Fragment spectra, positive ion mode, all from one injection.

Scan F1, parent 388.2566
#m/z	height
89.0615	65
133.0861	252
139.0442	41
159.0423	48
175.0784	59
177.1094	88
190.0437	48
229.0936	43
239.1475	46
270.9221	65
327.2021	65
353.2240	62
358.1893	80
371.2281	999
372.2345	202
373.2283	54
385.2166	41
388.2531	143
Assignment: Small ions: 133.0861 C6H13O3+. Commonly read as 133.0861 (polyethylene glycol unit), though other structures fit. Elutes at 6.4 min.

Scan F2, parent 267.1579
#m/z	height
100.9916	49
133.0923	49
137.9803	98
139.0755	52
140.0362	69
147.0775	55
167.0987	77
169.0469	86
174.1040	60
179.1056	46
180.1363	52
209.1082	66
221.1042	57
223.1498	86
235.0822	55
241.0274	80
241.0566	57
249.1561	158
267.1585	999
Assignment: Tentative composition C15H23O4+. This scan alone may not settle the call. Elutes at 6.4 min.

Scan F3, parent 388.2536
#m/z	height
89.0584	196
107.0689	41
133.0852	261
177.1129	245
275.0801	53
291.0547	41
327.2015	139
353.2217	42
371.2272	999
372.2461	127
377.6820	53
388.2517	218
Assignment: Losses from the precursor: NH3 to 371.2272. Elutes at 6.4 min.

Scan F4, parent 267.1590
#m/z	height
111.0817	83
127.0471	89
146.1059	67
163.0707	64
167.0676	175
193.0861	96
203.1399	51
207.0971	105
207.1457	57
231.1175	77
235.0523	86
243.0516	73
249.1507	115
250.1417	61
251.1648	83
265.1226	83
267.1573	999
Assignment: Tentative composition C15H23O4+. Elutes at 6.4 min.

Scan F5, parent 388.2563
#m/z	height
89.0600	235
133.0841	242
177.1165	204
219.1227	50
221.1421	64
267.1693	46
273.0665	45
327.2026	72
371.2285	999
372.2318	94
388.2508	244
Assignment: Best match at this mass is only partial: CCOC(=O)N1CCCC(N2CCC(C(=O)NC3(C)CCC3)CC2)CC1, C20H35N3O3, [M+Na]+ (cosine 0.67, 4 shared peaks). Losses from the precursor: NH3 to 371.2285. Small ions: 89.0600 C4H9O2+. Commonly read as 89.0600 (polyethylene glycol unit), though other structures fit. Elutes at 6.5 min.

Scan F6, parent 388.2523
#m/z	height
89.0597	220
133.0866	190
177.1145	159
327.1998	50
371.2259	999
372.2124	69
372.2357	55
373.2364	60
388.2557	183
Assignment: Ranked ion formulas (unconfirmed): C20H38NO4S+ 0.27. Losses from the precursor: NH3 to 371.2259. Small ions: 89.0597 C4H9O2+. Commonly read as 89.0597 (polyethylene glycol unit), though other structures fit. Elutes at 6.5 min.

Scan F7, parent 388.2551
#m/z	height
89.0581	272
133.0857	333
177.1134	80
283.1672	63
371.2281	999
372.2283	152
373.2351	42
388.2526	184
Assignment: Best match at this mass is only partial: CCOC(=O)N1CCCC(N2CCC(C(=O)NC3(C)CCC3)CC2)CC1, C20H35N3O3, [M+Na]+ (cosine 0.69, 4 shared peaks). Losses from the precursor: NH3 to 371.2281. Small ions: 133.0857 C6H13O3+. Commonly read as 133.0857 (polyethylene glycol unit), though other structures fit. Elutes at 6.5 min.

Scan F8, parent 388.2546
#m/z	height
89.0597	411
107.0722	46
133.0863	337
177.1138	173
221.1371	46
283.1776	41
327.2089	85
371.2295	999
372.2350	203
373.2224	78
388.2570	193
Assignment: Small ions: 133.0863 C6H13O3+, 89.0597 C4H9O2+. Commonly read as 133.0863 (polyethylene glycol unit), 89.0597 (polyethylene glycol unit), though other structures fit. Elutes at 6.6 min.
